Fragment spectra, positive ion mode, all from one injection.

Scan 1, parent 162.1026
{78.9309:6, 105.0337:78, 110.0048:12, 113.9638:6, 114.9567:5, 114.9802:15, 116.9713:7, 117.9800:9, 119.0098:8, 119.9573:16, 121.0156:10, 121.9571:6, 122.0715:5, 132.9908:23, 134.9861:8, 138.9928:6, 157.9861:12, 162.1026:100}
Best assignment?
Tentative composition C9H12N3+. Much of the strong signal is not assigned to this ion. Eluted at 463 s.

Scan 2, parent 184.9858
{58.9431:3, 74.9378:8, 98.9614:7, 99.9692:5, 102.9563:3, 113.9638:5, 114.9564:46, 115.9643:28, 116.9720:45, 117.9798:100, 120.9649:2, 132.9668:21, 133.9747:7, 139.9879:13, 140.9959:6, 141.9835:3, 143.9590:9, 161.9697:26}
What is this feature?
Reads as inorganic or metal-containing ion. (p = 0.80). Eluted at 463 s.

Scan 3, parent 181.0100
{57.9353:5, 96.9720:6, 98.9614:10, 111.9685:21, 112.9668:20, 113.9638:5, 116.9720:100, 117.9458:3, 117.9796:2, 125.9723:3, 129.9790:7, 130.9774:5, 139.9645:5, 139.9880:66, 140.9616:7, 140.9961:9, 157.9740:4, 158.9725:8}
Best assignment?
Reads as inorganic or metal-containing ion. (p = 0.80). Eluted at 464 s.

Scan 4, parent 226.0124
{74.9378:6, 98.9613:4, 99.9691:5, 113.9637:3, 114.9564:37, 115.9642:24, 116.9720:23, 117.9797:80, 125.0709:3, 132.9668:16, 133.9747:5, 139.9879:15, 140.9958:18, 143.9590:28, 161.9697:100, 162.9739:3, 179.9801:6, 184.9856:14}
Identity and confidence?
Reads as inorganic or metal-containing ion. (p = 0.80). Eluted at 464 s.

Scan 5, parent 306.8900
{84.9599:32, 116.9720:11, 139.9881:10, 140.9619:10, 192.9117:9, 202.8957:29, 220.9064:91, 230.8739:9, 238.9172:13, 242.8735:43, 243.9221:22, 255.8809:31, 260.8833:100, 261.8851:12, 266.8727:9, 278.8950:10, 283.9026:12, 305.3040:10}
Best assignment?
Reads as inorganic or metal-containing ion. (p = 0.80). Eluted at 464 s.

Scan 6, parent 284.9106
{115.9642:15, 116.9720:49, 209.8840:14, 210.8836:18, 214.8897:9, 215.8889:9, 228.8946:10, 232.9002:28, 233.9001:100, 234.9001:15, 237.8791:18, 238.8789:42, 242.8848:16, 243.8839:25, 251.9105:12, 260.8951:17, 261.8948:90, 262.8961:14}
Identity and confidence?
Reads as inorganic or metal-containing ion. (p = 0.80). Eluted at 464 s.

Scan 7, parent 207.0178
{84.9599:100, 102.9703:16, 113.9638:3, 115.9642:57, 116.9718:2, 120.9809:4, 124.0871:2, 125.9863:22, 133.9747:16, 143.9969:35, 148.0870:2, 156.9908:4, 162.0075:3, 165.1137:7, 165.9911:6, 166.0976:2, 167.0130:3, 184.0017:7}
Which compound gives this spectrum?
Reads as inorganic or metal-containing ion. (p = 0.80). Eluted at 464 s.

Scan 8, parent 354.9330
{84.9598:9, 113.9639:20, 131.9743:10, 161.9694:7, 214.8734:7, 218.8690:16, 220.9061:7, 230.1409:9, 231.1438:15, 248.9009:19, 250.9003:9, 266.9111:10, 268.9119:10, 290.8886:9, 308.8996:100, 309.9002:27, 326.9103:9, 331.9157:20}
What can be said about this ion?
Reads as inorganic or metal-containing ion. This scan alone may not settle the call. (p = 0.66). Eluted at 465 s.

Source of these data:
Sample origin: Homo sapiens
Acquired on: Q Exactive
Run details: material: oral cavity swab; extract: ethanol-water (9:1); method: C18 reverse phase, positive ESI, Q Exactive; time: day 3
Accession: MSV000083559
